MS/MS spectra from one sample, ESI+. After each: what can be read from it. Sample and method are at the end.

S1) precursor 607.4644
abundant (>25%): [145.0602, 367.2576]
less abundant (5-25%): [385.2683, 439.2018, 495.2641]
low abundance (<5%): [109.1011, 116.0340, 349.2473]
Ion formula probably C35H63N2O6+. This ion alone may not settle the call. Confidence 0.77. Retention time: 1578 s.
Peak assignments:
  385.2683 = C20H37N2O5+
  367.2576 = C20H35N2O4+
  145.0602 = C5H9N2O3+
  116.0340 = C4H6NO3+

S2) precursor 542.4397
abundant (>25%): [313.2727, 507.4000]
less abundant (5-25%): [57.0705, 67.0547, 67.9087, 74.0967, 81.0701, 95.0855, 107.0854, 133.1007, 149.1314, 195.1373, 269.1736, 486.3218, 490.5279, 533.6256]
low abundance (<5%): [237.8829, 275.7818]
Ion formula probably C31H60NO6+. Retention time: 1587 s.
Peak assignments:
  313.2727 = C19H37O3+
  269.1736 = C15H25O4+
  195.1373 = C12H19O2+
  149.1314 = C11H17+
  133.1007 = C10H13+
  107.0854 = C8H11+
  95.0855 = C7H11+
  81.0701 = C6H9+
  67.0547 = C5H7+
  57.0705 = C4H9+

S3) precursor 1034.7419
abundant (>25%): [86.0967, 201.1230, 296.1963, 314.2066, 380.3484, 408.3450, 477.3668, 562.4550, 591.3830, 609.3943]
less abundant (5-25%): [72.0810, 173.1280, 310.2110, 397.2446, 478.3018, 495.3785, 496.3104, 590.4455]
Fragments with one fitting formula: 173.1280 C8H17N2O2+, 86.0967 C5H12N+, 72.0810 C4H10N+. Possible markers: 86.0967 (leucine or isoleucine immonium). Retention time: 1578 s.

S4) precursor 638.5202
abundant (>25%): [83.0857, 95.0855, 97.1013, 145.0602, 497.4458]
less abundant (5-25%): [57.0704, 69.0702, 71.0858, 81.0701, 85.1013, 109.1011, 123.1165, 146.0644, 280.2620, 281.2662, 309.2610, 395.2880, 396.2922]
Fragments with one fitting formula: 145.0602 C5H9N2O3+, 109.1011 C8H13+, 97.1013 C7H13+, 95.0855 C7H11+, 85.1013 C6H13+, 83.0857 C6H11+, 81.0701 C6H9+, 71.0858 C5H11+, 69.0702 C5H9+, 57.0704 C4H9+. Retention time: 1581 s.

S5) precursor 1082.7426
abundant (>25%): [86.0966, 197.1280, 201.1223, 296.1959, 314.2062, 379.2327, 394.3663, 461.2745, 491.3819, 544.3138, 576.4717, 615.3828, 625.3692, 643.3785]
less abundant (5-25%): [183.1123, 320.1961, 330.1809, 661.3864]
Fragments with one fitting formula: 86.0966 C5H12N+. Possible markers: 86.0966 (leucine or isoleucine immonium). Retention time: 1595 s.

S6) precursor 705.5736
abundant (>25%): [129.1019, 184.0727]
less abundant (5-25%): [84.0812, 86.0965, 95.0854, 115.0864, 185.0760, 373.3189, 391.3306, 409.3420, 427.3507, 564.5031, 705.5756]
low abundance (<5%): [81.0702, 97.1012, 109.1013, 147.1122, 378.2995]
Fragments with one fitting formula: 129.1019 C6H13N2O+, 115.0864 C5H11N2O+, 95.0854 C7H11+, 86.0965 C5H12N+, 84.0812 C5H10N+. Retention time: 1583 s.

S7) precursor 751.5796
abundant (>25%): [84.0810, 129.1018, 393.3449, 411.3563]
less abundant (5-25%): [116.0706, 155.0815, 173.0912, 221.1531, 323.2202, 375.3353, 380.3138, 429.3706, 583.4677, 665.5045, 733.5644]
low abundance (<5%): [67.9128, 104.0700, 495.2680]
Fragments with one fitting formula: 173.0912 C7H13N2O3+, 155.0815 C7H11N2O2+, 129.1018 C6H13N2O+, 116.0706 C5H10NO2+, 84.0810 C5H10N+. Possible markers: 84.0810 (lysine or pipecolate immonium). Retention time: 1591 s.

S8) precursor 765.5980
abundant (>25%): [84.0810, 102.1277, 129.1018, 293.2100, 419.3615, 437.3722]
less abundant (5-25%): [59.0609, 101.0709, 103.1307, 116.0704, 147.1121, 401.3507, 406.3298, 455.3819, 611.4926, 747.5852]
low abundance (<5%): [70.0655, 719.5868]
Fragments with one fitting formula: 147.1121 C6H15N2O2+, 129.1018 C6H13N2O+, 116.0704 C5H10NO2+, 102.1277 C6H16N+, 101.0709 C4H9N2O+, 84.0810 C5H10N+, 59.0609 C2H7N2+. Possible markers: 84.0810 (lysine or pipecolate immonium). Retention time: 1589 s.

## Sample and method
Organism or sample type: Roseibacterium elongatum
Instrument: Q Exactive Plus
Preparation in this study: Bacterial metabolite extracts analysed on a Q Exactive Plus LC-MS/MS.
Setting: Wadden Sea isolate
Material: bacterial metabolite extract
Study: microbeMASST submission MPI Bremen
Repository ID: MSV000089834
